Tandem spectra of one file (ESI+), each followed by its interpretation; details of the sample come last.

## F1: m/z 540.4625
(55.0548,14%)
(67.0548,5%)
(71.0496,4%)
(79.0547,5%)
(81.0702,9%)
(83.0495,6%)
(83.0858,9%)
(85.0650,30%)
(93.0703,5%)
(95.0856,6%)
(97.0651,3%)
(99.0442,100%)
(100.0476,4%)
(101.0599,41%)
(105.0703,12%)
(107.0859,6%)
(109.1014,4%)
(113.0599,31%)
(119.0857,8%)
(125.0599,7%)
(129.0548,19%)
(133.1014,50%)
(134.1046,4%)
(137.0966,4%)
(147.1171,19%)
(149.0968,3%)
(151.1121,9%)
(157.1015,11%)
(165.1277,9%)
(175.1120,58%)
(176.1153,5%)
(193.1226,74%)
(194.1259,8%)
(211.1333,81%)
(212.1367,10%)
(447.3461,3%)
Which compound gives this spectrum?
Ion formula probably C32H62NO5+. Confidence 0.58. Elutes at 374 s.
Peaks:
  55.0548 = C4H7+
  67.0548 = C5H7+
  79.0547 = C6H7+
  81.0702 = C6H9+
  83.0495 = C5H7O+
  83.0858 = C6H11+
  85.0650 = C5H9O+
  93.0703 = C7H9+
  95.0856 = C7H11+
  99.0442 = C5H7O2+
  101.0599 = C5H9O2+
  105.0703 = C8H9+
  107.0859 = C8H11+
  113.0599 = C6H9O2+
  119.0857 = C9H11+
  125.0599 = C7H9O2+
  129.0548 = C6H9O3+
  133.1014 = C10H13+
  147.1171 = C11H15+
  151.1121 = C10H15O+
  157.1015 = C12H13+
  165.1277 = C11H17O+
  175.1120 = C12H15O+
  193.1226 = C12H17O2+
  211.1333 = C12H19O3+

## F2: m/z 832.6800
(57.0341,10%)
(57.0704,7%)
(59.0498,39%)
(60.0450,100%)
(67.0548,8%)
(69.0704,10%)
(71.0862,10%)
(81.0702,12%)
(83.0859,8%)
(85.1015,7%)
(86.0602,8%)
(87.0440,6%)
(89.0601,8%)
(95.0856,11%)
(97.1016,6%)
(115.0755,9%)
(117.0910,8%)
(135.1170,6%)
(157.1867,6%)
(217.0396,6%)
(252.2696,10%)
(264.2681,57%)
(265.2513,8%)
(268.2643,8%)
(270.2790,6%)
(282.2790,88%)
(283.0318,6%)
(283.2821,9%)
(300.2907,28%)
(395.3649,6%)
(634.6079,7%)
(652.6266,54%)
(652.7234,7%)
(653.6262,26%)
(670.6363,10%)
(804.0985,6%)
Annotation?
Fragments with one fitting formula: 135.1170 C10H15+, 97.1016 C7H13+, 95.0856 C7H11+, 89.0601 C4H9O2+, 87.0440 C4H7O2+, 86.0602 C4H8NO+, 85.1015 C6H13+, 83.0859 C6H11+, 81.0702 C6H9+, 71.0862 C5H11+, 69.0704 C5H9+, 67.0548 C5H7+, 60.0450 C2H6NO+, 59.0498 C3H7O+, 57.0704 C4H9+, 57.0341 C3H5O+. Formula: undetermined. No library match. Elutes at 374 s.

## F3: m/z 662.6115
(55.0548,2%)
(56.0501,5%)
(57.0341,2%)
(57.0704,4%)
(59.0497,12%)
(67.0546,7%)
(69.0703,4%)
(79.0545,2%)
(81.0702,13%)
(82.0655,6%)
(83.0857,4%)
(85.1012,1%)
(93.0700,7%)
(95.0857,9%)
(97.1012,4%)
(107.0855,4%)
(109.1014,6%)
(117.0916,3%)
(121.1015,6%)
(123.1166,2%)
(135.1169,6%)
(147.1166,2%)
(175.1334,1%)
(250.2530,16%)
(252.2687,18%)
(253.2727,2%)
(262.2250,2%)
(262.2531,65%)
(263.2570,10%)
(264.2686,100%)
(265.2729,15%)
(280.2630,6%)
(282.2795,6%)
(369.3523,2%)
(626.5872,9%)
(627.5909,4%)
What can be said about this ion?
Fragments with one fitting formula: 135.1169 C10H15+, 121.1015 C9H13+, 109.1014 C8H13+, 95.0857 C7H11+, 93.0700 C7H9+, 82.0655 C5H8N+, 81.0702 C6H9+, 67.0546 C5H7+, 59.0497 C3H7O+, 56.0501 C3H6N+. Candidate ion formulas, none certain: C42H80NO4+ (score 0.32, explains 90%). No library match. Elutes at 374 s.

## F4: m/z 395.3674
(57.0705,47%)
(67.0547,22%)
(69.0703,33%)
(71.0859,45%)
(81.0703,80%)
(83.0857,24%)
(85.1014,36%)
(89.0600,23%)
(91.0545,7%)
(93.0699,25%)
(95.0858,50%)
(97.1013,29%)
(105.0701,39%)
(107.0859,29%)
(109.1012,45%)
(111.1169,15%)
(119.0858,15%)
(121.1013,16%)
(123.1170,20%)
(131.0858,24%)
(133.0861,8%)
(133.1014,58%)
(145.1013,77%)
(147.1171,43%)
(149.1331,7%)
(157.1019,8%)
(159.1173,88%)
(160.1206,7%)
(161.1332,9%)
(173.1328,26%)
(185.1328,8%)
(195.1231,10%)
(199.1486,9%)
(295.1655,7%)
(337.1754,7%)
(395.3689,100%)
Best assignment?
Likely formula C29H50O2 ([M+H-2H2O]+, ion C29H47+). Class: Steroids and steroid derivatives. Confidence 0.86. Elutes at 375 s.
Peaks:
  57.0705 = C4H9+
  67.0547 = C5H7+
  69.0703 = C5H9+
  71.0859 = C5H11+
  81.0703 = C6H9+
  83.0857 = C6H11+
  85.1014 = C6H13+
  91.0545 = C7H7+
  93.0699 = C7H9+
  95.0858 = C7H11+
  97.1013 = C7H13+
  105.0701 = C8H9+
  107.0859 = C8H11+
  109.1012 = C8H13+
  111.1169 = C8H15+
  119.0858 = C9H11+
  121.1013 = C9H13+
  123.1170 = C9H15+
  131.0858 = C10H11+
  133.1014 = C10H13+
  145.1013 = C11H13+
  147.1171 = C11H15+
  149.1331 = C11H17+
  157.1019 = C12H13+
  159.1173 = C12H15+
  161.1332 = C12H17+
  173.1328 = C13H17+
  185.1328 = C14H17+
  199.1486 = C15H19+ (C14H28 lost)
  395.3689 = C29H47+ (precursor)

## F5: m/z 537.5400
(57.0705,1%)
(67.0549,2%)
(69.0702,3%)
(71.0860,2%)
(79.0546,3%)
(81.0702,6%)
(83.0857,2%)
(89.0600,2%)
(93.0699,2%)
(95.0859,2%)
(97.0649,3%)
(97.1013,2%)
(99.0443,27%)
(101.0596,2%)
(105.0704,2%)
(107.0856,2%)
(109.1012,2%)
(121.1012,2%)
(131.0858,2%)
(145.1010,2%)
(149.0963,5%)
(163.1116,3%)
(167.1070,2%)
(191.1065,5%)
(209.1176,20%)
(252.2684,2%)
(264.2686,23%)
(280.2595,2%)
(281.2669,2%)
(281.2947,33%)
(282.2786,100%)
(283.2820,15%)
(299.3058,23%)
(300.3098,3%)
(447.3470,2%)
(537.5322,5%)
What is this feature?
Fragments with one fitting formula: 149.0963 C10H13O+, 99.0443 C5H7O2+, 81.0702 C6H9+. Formula: undetermined. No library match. Elutes at 375 s.

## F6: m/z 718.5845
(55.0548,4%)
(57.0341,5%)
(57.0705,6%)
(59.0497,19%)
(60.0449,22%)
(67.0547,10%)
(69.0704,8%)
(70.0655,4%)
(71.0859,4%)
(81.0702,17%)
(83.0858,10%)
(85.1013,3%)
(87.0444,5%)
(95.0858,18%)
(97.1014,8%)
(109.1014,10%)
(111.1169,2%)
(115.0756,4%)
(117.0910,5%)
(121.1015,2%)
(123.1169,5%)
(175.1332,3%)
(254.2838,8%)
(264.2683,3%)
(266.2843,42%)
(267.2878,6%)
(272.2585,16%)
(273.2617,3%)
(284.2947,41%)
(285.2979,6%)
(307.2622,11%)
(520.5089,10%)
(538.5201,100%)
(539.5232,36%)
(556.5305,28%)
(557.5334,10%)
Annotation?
Tentatively the lipid HexCer 34:0;O3 (C40H79NO9, [M+H]+). Confidence 0.52. Elutes at 376 s.
Peaks:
  57.0341 = C3H5O+
  57.0705 = C4H9+
  59.0497 = C3H7O+
  60.0449 = C2H6NO+
  67.0547 = C5H7+
  69.0704 = C5H9+
  70.0655 = C4H8N+
  81.0702 = C6H9+
  83.0858 = C6H11+
  87.0444 = C4H7O2+
  95.0858 = C7H11+
  97.1014 = C7H13+
  109.1014 = C8H13+
  115.0756 = C6H11O2+
  117.0910 = C6H13O2+
  123.1169 = C9H15+
  254.2838 = C17H36N+
  266.2843 = C18H36N+
  272.2585 = C16H34NO2+
  284.2947 = C18H38NO+
  307.2622 = C20H35O2+
  520.5089 = C34H66NO2+ (C6H14O7 lost)
  538.5201 = C34H68NO3+ (C6H12O6 lost)
  556.5305 = C34H70NO4+ (C6H10O5 lost)

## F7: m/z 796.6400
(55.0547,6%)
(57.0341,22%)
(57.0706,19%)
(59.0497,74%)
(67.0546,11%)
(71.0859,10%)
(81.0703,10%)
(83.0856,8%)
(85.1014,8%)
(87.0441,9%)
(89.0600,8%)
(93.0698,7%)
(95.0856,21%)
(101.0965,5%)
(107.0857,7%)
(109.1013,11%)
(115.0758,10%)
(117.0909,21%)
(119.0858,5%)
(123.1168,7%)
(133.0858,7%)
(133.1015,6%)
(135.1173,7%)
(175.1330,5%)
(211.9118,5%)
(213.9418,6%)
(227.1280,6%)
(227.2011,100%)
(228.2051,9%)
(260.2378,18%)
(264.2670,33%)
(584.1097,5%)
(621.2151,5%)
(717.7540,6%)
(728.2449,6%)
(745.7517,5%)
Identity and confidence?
Fragments with one fitting formula: 135.1173 C10H15+, 133.1015 C10H13+, 123.1168 C9H15+, 115.0758 C6H11O2+, 109.1013 C8H13+, 107.0857 C8H11+, 101.0965 C6H13O+, 95.0856 C7H11+, 93.0698 C7H9+, 89.0600 C4H9O2+, 87.0441 C4H7O2+, 85.1014 C6H13+, 83.0856 C6H11+, 81.0703 C6H9+, 71.0859 C5H11+, 67.0546 C5H7+, 59.0497 C3H7O+, 57.0706 C4H9+, 57.0341 C3H5O+, 55.0547 C4H7+. Formula: undetermined. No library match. Elutes at 377 s.

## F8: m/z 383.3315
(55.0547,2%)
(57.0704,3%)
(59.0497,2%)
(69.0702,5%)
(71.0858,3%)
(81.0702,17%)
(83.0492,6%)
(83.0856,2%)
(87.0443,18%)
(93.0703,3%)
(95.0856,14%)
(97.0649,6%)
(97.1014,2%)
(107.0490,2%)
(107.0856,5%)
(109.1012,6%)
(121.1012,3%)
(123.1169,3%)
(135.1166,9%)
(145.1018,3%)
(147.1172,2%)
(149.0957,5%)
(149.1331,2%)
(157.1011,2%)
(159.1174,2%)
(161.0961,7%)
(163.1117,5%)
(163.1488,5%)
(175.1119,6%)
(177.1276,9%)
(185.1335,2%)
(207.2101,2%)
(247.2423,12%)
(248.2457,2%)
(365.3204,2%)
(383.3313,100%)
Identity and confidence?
The ion is C27H43O+. Class: Steroids and steroid derivatives. Confidence 0.94. Elutes at 378 s.
Peaks:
  55.0547 = C4H7+
  57.0704 = C4H9+
  59.0497 = C3H7O+
  69.0702 = C5H9+
  71.0858 = C5H11+
  81.0702 = C6H9+
  83.0492 = C5H7O+
  83.0856 = C6H11+
  93.0703 = C7H9+
  95.0856 = C7H11+
  97.0649 = C6H9O+
  97.1014 = C7H13+
  107.0490 = C7H7O+
  107.0856 = C8H11+
  109.1012 = C8H13+
  121.1012 = C9H13+
  123.1169 = C9H15+
  135.1166 = C10H15+
  145.1018 = C11H13+
  147.1172 = C11H15+
  149.0957 = C10H13O+
  149.1331 = C11H17+
  157.1011 = C12H13+
  159.1174 = C12H15+
  161.0961 = C11H13O+
  163.1117 = C11H15O+
  163.1488 = C12H19+
  175.1119 = C12H15O+
  177.1276 = C12H17O+
  185.1335 = C14H17+ (C13H26O lost)
  207.2101 = C15H27+ (C12H16O lost)
  247.2423 = C18H31+ (C9H12O lost)
  365.3204 = C27H41+ (H2O lost)
  383.3313 = C27H43O+ (precursor)
Candidates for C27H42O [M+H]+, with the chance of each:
  3,5-cholestadien-7-one, CC(C)CCCC(C)C1CCC2C3C(=O)C=C4C=CCCC4(C)C3CCC12C, p=21%
  Cholest-4,6-Dien-3-One, CC(C)CCCC(C)C1CCC2C3C=CC4=CC(=O)CCC4(C)C3CCC12C, p=10%
  something else, p=69%

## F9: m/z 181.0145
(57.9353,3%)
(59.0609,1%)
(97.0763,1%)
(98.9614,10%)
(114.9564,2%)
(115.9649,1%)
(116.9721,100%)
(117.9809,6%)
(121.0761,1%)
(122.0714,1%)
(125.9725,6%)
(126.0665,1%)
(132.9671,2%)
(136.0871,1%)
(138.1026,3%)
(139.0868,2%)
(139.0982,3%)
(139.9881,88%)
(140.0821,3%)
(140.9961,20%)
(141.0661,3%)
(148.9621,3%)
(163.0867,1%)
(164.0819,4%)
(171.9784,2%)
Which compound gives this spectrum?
Reads as nickel adduct ion (NiC6H9N3+). Confidence 0.54. Elutes at 381 s.

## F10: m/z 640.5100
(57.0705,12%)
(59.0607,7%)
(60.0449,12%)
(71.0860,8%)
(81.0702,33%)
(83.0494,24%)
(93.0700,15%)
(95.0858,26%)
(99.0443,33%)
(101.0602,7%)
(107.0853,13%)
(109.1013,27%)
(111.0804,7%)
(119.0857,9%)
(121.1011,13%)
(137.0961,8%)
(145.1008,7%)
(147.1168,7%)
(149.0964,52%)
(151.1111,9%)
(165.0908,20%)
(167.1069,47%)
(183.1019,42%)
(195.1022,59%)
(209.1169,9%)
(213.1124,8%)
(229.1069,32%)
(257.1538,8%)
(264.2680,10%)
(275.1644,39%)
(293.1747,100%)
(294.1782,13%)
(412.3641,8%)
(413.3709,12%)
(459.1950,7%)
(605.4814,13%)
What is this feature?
Fragments with one fitting formula: 149.0964 C10H13O+, 147.1168 C11H15+, 145.1008 C11H13+, 121.1011 C9H13+, 119.0857 C9H11+, 109.1013 C8H13+, 107.0853 C8H11+, 101.0602 C5H9O2+, 99.0443 C5H7O2+, 95.0858 C7H11+, 93.0700 C7H9+, 83.0494 C5H7O+, 81.0702 C6H9+, 71.0860 C5H11+, 60.0449 C2H6NO+, 59.0607 C2H7N2+, 57.0705 C4H9+. Formula: undetermined. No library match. Elutes at 381 s.

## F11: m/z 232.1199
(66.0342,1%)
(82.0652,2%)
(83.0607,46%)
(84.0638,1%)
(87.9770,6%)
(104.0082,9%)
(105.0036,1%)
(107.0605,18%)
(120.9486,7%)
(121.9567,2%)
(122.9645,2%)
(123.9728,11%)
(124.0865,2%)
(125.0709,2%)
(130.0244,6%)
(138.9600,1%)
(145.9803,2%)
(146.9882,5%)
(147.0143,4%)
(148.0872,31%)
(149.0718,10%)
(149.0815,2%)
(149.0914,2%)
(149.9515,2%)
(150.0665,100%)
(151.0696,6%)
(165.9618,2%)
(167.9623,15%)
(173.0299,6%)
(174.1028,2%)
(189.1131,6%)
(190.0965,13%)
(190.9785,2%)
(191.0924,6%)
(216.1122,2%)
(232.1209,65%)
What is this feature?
Likely formula C11H13N5O ([M+H]+, ion C11H14N5O+). Confidence 0.82. Elutes at 382 s.
Peaks:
  83.0607 = C4H7N2+ (C7H7N3O lost)
  107.0605 = C6H7N2+ (C5H7N3O lost)
  148.0872 = C8H10N3+ (C3H4N2O lost)
  149.0718 = C8H9N2O+ (C3H5N3 lost)
  150.0665 = C7H8N3O+ (C4H6N2 lost)
  189.1131 = C10H13N4+ (HNCO lost)
  191.0924 = C9H11N4O+ (C2H3N lost)
  232.1209 = C11H14N5O+ (precursor)

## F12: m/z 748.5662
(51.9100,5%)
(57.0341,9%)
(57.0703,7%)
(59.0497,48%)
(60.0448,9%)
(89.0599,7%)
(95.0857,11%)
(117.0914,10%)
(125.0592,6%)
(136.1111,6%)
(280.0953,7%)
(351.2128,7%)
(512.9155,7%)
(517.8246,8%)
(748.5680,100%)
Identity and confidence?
Tentatively the lipid HexCer 36:2;O2 (C42H79NO8, [M+Na]+). Another ion of the same compound would help confirm this. Confidence 0.51. Elutes at 384 s.
Peaks:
  57.0341 = C3H5O+
  57.0703 = C4H9+
  59.0497 = C3H7O+
  60.0448 = C2H6NO+
  95.0857 = C7H11+
  117.0914 = C6H13O2+
  125.0592 = C7H9O2+
  748.5680 = C42H79NNaO8+ (precursor)

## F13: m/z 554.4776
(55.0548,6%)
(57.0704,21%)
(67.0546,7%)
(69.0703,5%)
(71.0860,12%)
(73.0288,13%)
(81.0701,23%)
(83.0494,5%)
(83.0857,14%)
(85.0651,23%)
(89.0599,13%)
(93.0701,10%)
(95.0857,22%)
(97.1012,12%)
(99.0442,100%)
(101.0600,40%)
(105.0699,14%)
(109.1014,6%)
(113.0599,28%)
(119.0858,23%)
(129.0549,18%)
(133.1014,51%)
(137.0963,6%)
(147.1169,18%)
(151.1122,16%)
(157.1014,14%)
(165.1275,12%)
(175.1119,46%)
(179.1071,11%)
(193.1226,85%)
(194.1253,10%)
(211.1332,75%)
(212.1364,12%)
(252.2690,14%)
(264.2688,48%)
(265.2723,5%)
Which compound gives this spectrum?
Ion formula probably C33H64NO5+. The call may need more than this one scan. Confidence 0.55. Elutes at 384 s.
Peaks:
  55.0548 = C4H7+
  57.0704 = C4H9+
  67.0546 = C5H7+
  69.0703 = C5H9+
  71.0860 = C5H11+
  73.0288 = C3H5O2+
  81.0701 = C6H9+
  83.0494 = C5H7O+
  83.0857 = C6H11+
  85.0651 = C5H9O+
  93.0701 = C7H9+
  95.0857 = C7H11+
  97.1012 = C7H13+
  99.0442 = C5H7O2+
  101.0600 = C5H9O2+
  105.0699 = C8H9+
  109.1014 = C8H13+
  113.0599 = C6H9O2+
  119.0858 = C9H11+
  129.0549 = C6H9O3+
  133.1014 = C10H13+
  137.0963 = C9H13O+
  147.1169 = C11H15+
  151.1122 = C10H15O+
  157.1014 = C12H13+
  165.1275 = C11H17O+
  175.1119 = C12H15O+
  179.1071 = C11H15O2+
  193.1226 = C12H17O2+
  211.1332 = C12H19O3+
  252.2690 = C17H34N+
  264.2688 = C18H34N+
Candidates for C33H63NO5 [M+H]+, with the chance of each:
  CC(C)CCCCCCCCCCCC(=O)OC(CCCCCCCCCCC(C)C)CC(=O)NCC(=O)O, p=8%
  Topostin B-553, CCCCCCCCCCCCCC(CC(=O)NCC(=O)O)OC(=O)CCCCCCCCCCCC(C)C, p=6%
  something else, p=86%

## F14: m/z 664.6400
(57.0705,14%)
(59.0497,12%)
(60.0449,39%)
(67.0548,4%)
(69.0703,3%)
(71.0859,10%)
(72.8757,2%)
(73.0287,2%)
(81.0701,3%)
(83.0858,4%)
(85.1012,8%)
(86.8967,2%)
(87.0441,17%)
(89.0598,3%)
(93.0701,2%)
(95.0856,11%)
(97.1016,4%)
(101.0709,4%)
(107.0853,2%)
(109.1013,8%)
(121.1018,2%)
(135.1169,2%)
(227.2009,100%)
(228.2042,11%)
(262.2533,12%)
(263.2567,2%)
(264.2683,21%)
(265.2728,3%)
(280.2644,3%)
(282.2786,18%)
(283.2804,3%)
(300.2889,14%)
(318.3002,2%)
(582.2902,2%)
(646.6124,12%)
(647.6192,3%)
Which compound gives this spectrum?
Fragments with one fitting formula: 109.1013 C8H13+, 95.0856 C7H11+, 87.0441 C4H7O2+, 85.1012 C6H13+, 71.0859 C5H11+, 60.0449 C2H6NO+, 59.0497 C3H7O+, 57.0705 C4H9+. Formula: undetermined. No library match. Elutes at 386 s.

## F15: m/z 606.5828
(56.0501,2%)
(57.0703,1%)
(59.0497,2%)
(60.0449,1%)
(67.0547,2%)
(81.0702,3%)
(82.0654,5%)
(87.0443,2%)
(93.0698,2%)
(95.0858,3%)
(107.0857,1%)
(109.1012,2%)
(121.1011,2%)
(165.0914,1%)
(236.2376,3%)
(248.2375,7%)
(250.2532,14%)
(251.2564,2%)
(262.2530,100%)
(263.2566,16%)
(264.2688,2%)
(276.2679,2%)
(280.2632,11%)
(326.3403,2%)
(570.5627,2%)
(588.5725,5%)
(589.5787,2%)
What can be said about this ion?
Tentatively the lipid Cer 39:2;O2 (C39H75NO3, [M+H]+). Confidence 0.58. Elutes at 386 s.
Peaks:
  82.0654 = C5H8N+
  248.2375 = C17H30N+
  250.2532 = C17H32N+
  262.2530 = C18H32N+
  280.2632 = C18H34NO+
  588.5725 = C39H74NO2+ (H2O lost)

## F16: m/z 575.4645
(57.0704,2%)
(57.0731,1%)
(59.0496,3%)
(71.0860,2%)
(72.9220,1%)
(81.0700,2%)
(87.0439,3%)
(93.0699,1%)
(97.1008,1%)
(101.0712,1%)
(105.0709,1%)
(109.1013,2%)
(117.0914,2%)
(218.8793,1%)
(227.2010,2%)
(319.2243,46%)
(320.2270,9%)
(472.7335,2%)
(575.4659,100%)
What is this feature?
Likely formula C34H64O5 ([M+Na]+, ion C34H64NaO5+). Another ion of the same compound would help confirm this. Confidence 0.74. Elutes at 386 s.
Peaks:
  57.0704 = C4H9+
  59.0496 = C3H7O+
  71.0860 = C5H11+
  81.0700 = C6H9+
  87.0439 = C4H7O2+
  109.1013 = C8H13+
  117.0914 = C6H13O2+
  227.2010 = C14H27O2+
  319.2243 = C18H32NaO3+
  575.4659 = C34H64NaO5+ (precursor)

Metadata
Source: Homo sapiens
Instrument: Q Exactive
Extract: ethanol-water (9:1)
Method: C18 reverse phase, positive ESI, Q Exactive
Time: day 7
Material: feces
